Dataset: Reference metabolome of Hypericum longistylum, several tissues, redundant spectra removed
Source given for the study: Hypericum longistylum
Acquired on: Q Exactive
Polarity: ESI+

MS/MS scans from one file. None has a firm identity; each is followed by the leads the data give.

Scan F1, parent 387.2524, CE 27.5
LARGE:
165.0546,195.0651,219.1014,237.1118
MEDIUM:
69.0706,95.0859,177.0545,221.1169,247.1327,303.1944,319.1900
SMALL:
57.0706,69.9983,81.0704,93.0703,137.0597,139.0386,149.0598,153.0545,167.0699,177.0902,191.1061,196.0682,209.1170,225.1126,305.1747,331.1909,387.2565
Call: Likely formula C24H34O4 ([M+H]+, ion C24H35O4+). Confidence 0.84.
Peak formulas, by exact mass: 387.2565 = precursor; 319.1900 = C19H27O4+ (loss of C5H8); 247.1327 = C15H19O3+; 237.1118 = C13H17O4+; 221.1169 = C13H17O3+; 219.1014 = C13H15O3+; 195.0651 = C10H11O4+; 177.0545 = C10H9O3+; 165.0546 = C9H9O3+; 153.0545 = C8H9O3+; 149.0598 = C9H9O2+; 95.0859 = C7H11+; 81.0704 = C6H9+; 69.0706 = C5H9+; 57.0706 = C4H9+

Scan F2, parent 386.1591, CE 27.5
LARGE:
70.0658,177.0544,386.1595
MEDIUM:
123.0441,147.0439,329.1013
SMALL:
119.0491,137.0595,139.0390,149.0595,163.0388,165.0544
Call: Candidate ion formulas, none certain: C21H24NO6+ 0.88. Under C21H24NO6+: fragments: 329.1013 C18H17O6+, 177.0544 C10H9O3+, 165.0544 C9H9O3+, 147.0439 C9H7O2+, 123.0441 C7H7O2+, 70.0658 C4H8N+. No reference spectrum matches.

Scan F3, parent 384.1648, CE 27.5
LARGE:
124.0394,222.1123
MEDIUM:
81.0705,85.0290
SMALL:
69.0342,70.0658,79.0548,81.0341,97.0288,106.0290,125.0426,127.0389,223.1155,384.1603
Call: Likely formula C18H25NO8 ([M+H]+, ion C18H26NO8+). Confidence 0.73.
Peak formulas, by exact mass: 222.1123 = C12H16NO3+; 124.0394 = C6H6NO2+; 97.0288 = C5H5O2+; 85.0290 = C4H5O2+; 81.0705 = C6H9+; 79.0548 = C6H7+; 70.0658 = C4H8N+; 69.0342 = C4H5O+

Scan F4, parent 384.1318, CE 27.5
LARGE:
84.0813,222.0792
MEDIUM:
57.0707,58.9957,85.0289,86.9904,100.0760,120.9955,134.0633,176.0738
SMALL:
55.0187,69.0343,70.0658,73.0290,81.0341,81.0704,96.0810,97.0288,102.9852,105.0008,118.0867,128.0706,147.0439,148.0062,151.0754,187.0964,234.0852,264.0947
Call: Neutral losses: C6H10O5 to 222.0792. Fragments with one fitting formula: 100.0760 C5H10NO+, 85.0289 C4H5O2+, 84.0813 C5H10N+, 73.0290 C3H5O2+, 70.0658 C4H8N+. Often a marker: 84.0813 (lysine or pipecolate immonium); isomers are possible. Candidate ion formulas, none certain: C14H26NO9S+ 0.30. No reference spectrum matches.

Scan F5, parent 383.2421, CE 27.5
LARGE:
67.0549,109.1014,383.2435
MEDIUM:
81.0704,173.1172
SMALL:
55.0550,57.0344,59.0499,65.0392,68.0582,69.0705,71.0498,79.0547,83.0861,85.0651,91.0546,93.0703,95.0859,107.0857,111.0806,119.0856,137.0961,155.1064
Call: Candidate ion formulas, none certain: C21H35O6+ 0.80. Under C21H35O6+: fragments: 173.1172 C9H17O3+, 155.1064 C9H15O2+, 119.0856 C9H11+, 109.1014 C8H13+, 95.0859 C7H11+, 93.0703 C7H9+, 91.0546 C7H7+, 83.0861 C6H11+, 81.0704 C6H9+, 67.0549 C5H7+, 59.0499 C3H7O+, 55.0550 C4H7+. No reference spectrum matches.

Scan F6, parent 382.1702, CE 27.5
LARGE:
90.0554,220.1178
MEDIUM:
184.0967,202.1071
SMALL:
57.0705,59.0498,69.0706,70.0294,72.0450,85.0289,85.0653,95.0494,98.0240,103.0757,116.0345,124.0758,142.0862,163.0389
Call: [M+H]+ of C15H27NO10; a weak lead is CC(C)(COC1OC(CO)C(O)C(O)C1O)C(O)C(=O)NCCC(=O)O or something close to it. Confidence 0.68.
Ranked candidates for C15H27NO10 [M+H]+: CC(C)(COC1OC(CO)C(O)C(O)C1O)C(O)C(=O)NCCC(=O)O: 0.23; not listed: 0.77
Peak formulas, by exact mass: 220.1178 = C9H18NO5+; 202.1071 = C9H16NO4+; 184.0967 = C9H14NO3+; 142.0862 = C7H12NO2+; 124.0758 = C7H10NO+; 116.0345 = C4H6NO3+; 98.0240 = C4H4NO2+; 90.0554 = C3H8NO2+; 72.0450 = C3H6NO+

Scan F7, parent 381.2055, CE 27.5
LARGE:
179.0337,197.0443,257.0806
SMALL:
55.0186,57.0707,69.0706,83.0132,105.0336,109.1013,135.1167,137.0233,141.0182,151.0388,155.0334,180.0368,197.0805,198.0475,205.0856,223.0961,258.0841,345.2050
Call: Likely formula C24H28O4 ([M+H]+, ion C24H29O4+). Confidence 0.80.
Ranked candidates for C24H28O4 [M+H]+: Chlorophorin, CC(C)=CCCC(C)=CCc1c(O)cc(C=Cc2ccc(O)cc2O)cc1O: 0.14; CC(C)=CCCC(C)=CCc1c(O)cc(O)c(C(=O)Cc2ccccc2)c1O: 0.09; COc1cc(O)c(CC=C(C)C)c2c1C(=O)CC(c1ccc(C(C)C)cc1)O2: 0.05; COc1cc(O)c(CC=C(C)CCC=C(C)C)c(O)c1C(=O)c1ccccc1: 0.03; not listed: 0.69
Peak formulas, by exact mass: 257.0806 = C15H13O4+; 223.0961 = C12H15O4+; 205.0856 = C12H13O3+; 179.0337 = C9H7O4+; 151.0388 = C8H7O3+; 141.0182 = C6H5O4+; 83.0132 = C4H3O2+; 69.0706 = C5H9+

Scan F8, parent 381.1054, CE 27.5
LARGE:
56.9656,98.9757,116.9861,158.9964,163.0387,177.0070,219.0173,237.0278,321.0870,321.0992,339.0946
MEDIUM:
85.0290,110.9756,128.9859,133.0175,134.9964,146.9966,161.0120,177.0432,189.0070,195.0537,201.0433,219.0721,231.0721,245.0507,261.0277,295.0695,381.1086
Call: Reads as calcium adduct ion (CaC10H28NO9Cl+). Confidence 0.64.

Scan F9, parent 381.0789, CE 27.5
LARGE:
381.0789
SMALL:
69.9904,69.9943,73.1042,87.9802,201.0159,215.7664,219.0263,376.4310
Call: Ion formula probably C15H18NaO10+.

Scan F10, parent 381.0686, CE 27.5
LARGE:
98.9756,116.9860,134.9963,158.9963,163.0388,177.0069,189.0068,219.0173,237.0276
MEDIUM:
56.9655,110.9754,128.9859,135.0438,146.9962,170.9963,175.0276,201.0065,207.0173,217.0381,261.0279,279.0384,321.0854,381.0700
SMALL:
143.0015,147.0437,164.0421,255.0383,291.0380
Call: Reads as calcium adduct ion (CaC10H19N3O10+). Confidence 0.66.

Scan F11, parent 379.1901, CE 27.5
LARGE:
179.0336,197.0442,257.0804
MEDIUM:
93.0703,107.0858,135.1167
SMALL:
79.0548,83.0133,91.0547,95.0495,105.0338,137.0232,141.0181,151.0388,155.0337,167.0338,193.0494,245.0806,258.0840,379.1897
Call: Likely formula C24H26O4 ([M+H]+, ion C24H27O4+). Likely class: Benzene and substituted derivatives. Confidence 0.85.
Peak formulas, by exact mass: 379.1897 = precursor; 257.0804 = C15H13O4+; 245.0806 = C14H13O4+; 179.0336 = C9H7O4+; 167.0338 = C8H7O4+; 151.0388 = C8H7O3+; 141.0181 = C6H5O4+; 137.0232 = C7H5O3+; 135.1167 = C10H15+; 107.0858 = C8H11+; 105.0338 = C7H5O+; 93.0703 = C7H9+; 83.0133 = C4H3O2+

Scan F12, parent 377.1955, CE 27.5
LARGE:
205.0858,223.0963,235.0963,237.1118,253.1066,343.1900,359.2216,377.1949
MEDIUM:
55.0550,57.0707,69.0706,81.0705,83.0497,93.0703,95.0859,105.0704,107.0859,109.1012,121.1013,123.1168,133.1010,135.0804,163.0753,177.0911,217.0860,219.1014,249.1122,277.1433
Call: Ion formula probably C21H29O6+. Confidence 0.85.
Peak formulas, by exact mass: 377.1949 = precursor; 277.1433 = C16H21O4+; 253.1066 = C13H17O5+; 249.1122 = C14H17O4+; 237.1118 = C13H17O4+; 235.0963 = C13H15O4+; 223.0963 = C12H15O4+; 219.1014 = C13H15O3+; 217.0860 = C13H13O3+; 205.0858 = C12H13O3+; 177.0911 = C11H13O2+; 163.0753 = C10H11O2+; 135.0804 = C9H11O+; 133.1010 = C10H13+; 123.1168 = C9H15+; 121.1013 = C9H13+; 109.1012 = C8H13+; 107.0859 = C8H11+; 105.0704 = C8H9+; 95.0859 = C7H11+; 93.0703 = C7H9+; 83.0497 = C5H7O+; 81.0705 = C6H9+; 69.0706 = C5H9+; 57.0707 = C4H9+; 55.0550 = C4H7+

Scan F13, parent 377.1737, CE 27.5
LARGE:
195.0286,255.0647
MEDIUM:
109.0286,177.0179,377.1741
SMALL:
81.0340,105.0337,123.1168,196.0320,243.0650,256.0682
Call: Candidate ion formulas, none certain: C16H29N2O6S+ 0.76. Top candidate: [M+H]+ of C16H28N2O6S. Under C16H29N2O6S+: main product ions: 255.0647 C7H15N2O6S+, 195.0286 C9H7O5+, 177.0179 C9H5O4+, 123.1168 C9H15+, 109.0286 C6H5O2+, 105.0337 C7H5O+, 81.0340 C5H5O+. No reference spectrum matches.

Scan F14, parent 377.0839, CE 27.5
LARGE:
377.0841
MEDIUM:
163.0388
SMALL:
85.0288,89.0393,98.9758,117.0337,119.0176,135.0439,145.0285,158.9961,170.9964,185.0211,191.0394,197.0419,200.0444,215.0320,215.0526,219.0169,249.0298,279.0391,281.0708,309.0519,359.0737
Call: [M+Na]+ of C16H18O9; a weak lead is Chlorogenic Acid, O=C(C=Cc1ccc(O)c(O)c1)OC1CC(O)(C(=O)O)CC(O)C1O or something close to it. Confidence 0.60.
Ranked candidates for C16H18O9 [M+Na]+: Chlorogenic Acid, O=C(C=Cc1ccc(O)c(O)c1)OC1CC(O)(C(=O)O)CC(O)C1O: 0.19; O=C(C=Cc1ccc(O)c(O)c1)OC1CC(O)CC(O)(C(=O)O)C1O: 0.08; 1-Caffeoylquinic acid, O=C(C=Cc1ccc(O)c(O)c1)OC1(C(=O)O)CC(O)C(O)C(O)C1: 0.07; O=C(C=Cc1ccc(O)c(O)c1)OC1CC(O)C(O)C(C(=O)O)C1O: 0.06; O=C(C=Cc1ccc(O)c(O)c1)OC1CC(O)C(O)CC1(O)C(=O)O: 0.06; not listed: 0.54
Peak formulas, by exact mass: 377.0841 = precursor; 359.0737 = C16H16NaO8+ (loss of H2O); 215.0526 = C7H12NaO6+; 215.0320 = C10H8NaO4+; 200.0444 = C10H9NaO3+•; 197.0419 = C7H10NaO5+; 185.0211 = C9H6NaO3+; 163.0388 = C9H7O3+; 145.0285 = C9H5O2+; 135.0439 = C8H7O2+; 117.0337 = C8H5O+; 89.0393 = C7H5+; 85.0288 = C4H5O2+

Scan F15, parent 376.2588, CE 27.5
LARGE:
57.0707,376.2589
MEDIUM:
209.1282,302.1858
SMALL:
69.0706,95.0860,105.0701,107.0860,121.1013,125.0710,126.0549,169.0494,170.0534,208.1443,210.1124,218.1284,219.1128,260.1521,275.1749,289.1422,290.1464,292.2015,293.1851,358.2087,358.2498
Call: Likely CC(C)(C)C(=O)Nc1cc(NC(=O)C(C)(C)C)cc(NC(=O)C(C)(C)C)c1 (C21H33N3O3, [M+H]+). Likely class: Benzene and substituted derivatives. Confidence 0.74.
Ranked candidates for C21H33N3O3 [M+H]+: CC(C)(C)C(=O)Nc1cc(NC(=O)C(C)(C)C)cc(NC(=O)C(C)(C)C)c1: 0.74; not listed: 0.26
Peak formulas, by exact mass: 376.2589 = precursor; 302.1858 = C17H24N3O2+ (loss of C4H10O); 292.2015 = C16H26N3O2+ (piece *Nc1cc(NC(=O)C(C)(C)C)cc(NC(=O)C(C)(C)C)c1); 275.1749 = C16H23N2O2+ (piece *c1cc(NC(=O)C(C)(C)C)cc(NC(=O)C(C)(C)C)c1); 219.1128 = C12H15N2O2+; 218.1284 = C12H16N3O+; 209.1282 = C11H17N2O2+; 208.1443 = C11H18N3O+; 169.0494 = C6H7N3O3+•; 126.0549 = C6H8NO2+; 125.0710 = C6H9N2O+; 69.0706 = C5H9+; 57.0707 = C4H9+ (piece *C(C)(C)C)

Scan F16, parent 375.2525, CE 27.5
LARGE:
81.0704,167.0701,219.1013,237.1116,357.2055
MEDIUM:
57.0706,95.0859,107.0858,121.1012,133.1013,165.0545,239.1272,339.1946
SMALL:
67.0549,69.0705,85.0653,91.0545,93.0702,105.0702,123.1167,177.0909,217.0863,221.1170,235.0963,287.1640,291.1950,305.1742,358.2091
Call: Likely formula C23H34O4 ([M+H]+, ion C23H35O4+). Confidence 0.92.
Peak formulas, by exact mass: 305.1742 = C18H25O4+ (loss of C5H10); 291.1950 = C18H27O3+ (loss of C5H8O); 287.1640 = C18H23O3+ (loss of C5H12O); 239.1272 = C13H19O4+; 237.1116 = C13H17O4+; 235.0963 = C13H15O4+; 221.1170 = C13H17O3+; 219.1013 = C13H15O3+; 217.0863 = C13H13O3+; 177.0909 = C11H13O2+; 167.0701 = C9H11O3+; 165.0545 = C9H9O3+; 133.1013 = C10H13+; 123.1167 = C9H15+; 121.1012 = C9H13+; 107.0858 = C8H11+; 105.0702 = C8H9+; 95.0859 = C7H11+; 93.0702 = C7H9+; 91.0545 = C7H7+; 85.0653 = C5H9O+; 81.0704 = C6H9+; 69.0705 = C5H9+; 67.0549 = C5H7+; 57.0706 = C4H9+

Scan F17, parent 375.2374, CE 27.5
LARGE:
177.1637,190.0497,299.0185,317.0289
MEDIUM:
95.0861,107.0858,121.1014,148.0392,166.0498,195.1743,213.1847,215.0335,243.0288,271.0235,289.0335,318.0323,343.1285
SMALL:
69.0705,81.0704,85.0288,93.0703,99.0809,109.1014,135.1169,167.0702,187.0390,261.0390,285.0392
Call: Likely formula C19H34O7 ([M+H]+, ion C19H35O7+). Some main peaks are unassigned, so the spectrum may be mixed.

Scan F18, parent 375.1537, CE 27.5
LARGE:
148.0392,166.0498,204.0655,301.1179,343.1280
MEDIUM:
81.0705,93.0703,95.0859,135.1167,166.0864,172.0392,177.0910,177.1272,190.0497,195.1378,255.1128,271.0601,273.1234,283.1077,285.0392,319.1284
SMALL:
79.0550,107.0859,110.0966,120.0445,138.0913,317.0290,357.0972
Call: Likely formula C19H22N2O6 ([M+H]+, ion C19H23N2O6+). Confidence 0.81.
Peak formulas, by exact mass: 343.1280 = C18H19N2O5+ (loss of CH4O); 319.1284 = C16H19N2O5+ (loss of C3H4O); 301.1179 = C16H17N2O4+ (loss of C3H6O2); 283.1077 = C16H15N2O3+ (loss of C3H8O3); 273.1234 = C15H17N2O3+; 271.0601 = C15H11O5+; 255.1128 = C15H15N2O2+; 204.0655 = C11H10NO3+; 195.1378 = C12H19O2+; 190.0497 = C10H8NO3+; 177.1272 = C12H17O+; 177.0910 = C11H13O2+; 172.0392 = C10H6NO2+; 166.0864 = C9H12NO2+; 166.0498 = C8H8NO3+; 148.0392 = C8H6NO2+; 138.0913 = C8H12NO+; 135.1167 = C10H15+; 120.0445 = C7H6NO+; 110.0966 = C7H12N+; 107.0859 = C8H11+; 95.0859 = C7H11+; 93.0703 = C7H9+; 81.0705 = C6H9+; 79.0550 = C6H7+

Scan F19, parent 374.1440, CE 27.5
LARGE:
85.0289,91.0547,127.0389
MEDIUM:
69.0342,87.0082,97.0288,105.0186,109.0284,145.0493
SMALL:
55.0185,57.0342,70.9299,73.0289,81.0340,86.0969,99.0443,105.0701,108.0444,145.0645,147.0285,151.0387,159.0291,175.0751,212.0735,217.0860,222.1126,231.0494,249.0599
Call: [M+NH4]+ of C16H20O9; a weak lead is O=C(O)CC(=O)OCC1OC(OCc2ccccc2)C(O)C(O)C1O or something close to it. Likely class: Organooxygen compounds. Confidence 0.55.
Ranked candidates for C16H20O9 [M+NH4]+: O=C(O)CC(=O)OCC1OC(OCc2ccccc2)C(O)C(O)C1O: 0.55; not listed: 0.45
Peak formulas, by exact mass: 231.0494 = C9H11O7+; 159.0291 = C6H7O5+; 151.0387 = C8H7O3+; 145.0493 = C6H9O4+; 127.0389 = C6H7O3+; 109.0284 = C6H5O2+; 105.0186 = C3H5O4+; 99.0443 = C5H7O2+; 97.0288 = C5H5O2+; 91.0547 = C7H7+; 87.0082 = C3H3O3+; 85.0289 = C4H5O2+; 81.0340 = C5H5O+; 73.0289 = C3H5O2+; 69.0342 = C4H5O+; 55.0185 = C3H3O+
